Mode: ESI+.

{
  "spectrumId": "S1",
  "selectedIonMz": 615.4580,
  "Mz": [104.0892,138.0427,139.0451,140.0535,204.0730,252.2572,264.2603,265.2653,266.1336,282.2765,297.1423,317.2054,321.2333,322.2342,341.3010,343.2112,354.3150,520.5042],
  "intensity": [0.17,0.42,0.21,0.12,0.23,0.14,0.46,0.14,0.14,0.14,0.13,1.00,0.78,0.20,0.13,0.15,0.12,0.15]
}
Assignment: Ion formula probably C36H64NaO6+. The call may need more than this one scan. Some main peaks are unassigned, so the spectrum may be mixed. RT = 429 s

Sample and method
Organism or sample type: Homo sapiens
Instrument: maXis
Sample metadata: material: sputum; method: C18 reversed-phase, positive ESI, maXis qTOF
Dataset: Cross Sectional CF Sputum Samples
